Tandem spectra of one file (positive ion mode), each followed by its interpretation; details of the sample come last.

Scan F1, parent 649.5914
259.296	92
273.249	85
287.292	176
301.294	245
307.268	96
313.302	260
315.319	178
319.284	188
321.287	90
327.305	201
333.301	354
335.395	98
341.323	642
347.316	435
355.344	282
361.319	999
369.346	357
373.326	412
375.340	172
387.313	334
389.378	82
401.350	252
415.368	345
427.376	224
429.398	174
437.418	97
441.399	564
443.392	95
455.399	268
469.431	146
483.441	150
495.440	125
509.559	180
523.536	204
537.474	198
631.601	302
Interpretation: Tentative composition C45H77O2+. This scan alone may not settle the call. Some main peaks are unassigned, so the spectrum may be mixed. Eluted at 1718 s.

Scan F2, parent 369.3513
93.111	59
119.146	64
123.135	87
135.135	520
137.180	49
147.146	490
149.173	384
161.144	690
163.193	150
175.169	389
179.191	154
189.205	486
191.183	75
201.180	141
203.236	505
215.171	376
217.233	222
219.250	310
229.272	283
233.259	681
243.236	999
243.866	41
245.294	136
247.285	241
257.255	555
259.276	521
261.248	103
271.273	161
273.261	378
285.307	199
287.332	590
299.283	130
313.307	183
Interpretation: Ion formula C27H45+; adduct and structure open. This scan alone may not settle the call. Some main peaks are unassigned, so the spectrum may be mixed. Eluted at 1719 s.

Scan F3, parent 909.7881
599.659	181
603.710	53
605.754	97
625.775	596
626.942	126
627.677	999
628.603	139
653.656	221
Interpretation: C57H106NaO6+; most likely C57H106O6 as [M+Na]+. No structure assigned. Likely class: Glycerolipids. This scan alone may not settle the call. Eluted at 1722 s.
Fragment ions: 653.656 C44H86NaO+

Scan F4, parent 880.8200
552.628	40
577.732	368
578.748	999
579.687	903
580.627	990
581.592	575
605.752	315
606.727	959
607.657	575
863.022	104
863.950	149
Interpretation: Tentative composition C55H108NO6+. What was isolated is the M+2 isotope of that ion. Eluted at 1724 s.

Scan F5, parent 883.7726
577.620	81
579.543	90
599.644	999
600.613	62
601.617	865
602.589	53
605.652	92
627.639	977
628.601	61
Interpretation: C55H104NaO6+; most likely C55H104O6 as [M+Na]+. No structure assigned. Likely class: Glycerolipids. This scan alone may not settle the call. Eluted at 1724 s.
Fragment ions: 627.639 C42H84NaO+

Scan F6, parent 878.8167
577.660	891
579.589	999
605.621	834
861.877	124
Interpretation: Tentative composition C55H108NO6+. Eluted at 1730 s.

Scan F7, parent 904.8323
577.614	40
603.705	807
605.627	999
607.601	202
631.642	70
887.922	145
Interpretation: Tentative composition C57H110NO6+. Eluted at 1730 s.
Fragment ions: 605.627 C41H81O2+; 607.601 C40H79O3+; 631.642 C43H83O2+

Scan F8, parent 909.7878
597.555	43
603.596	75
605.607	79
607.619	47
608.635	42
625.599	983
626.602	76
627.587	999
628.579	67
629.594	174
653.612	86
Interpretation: Ion formula C57H106NaO6+; adduct and structure open. This scan alone may not settle the call. Eluted at 1730 s.

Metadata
Organism or sample type: Homo sapiens
MS platform: LTQ Velos ETD
This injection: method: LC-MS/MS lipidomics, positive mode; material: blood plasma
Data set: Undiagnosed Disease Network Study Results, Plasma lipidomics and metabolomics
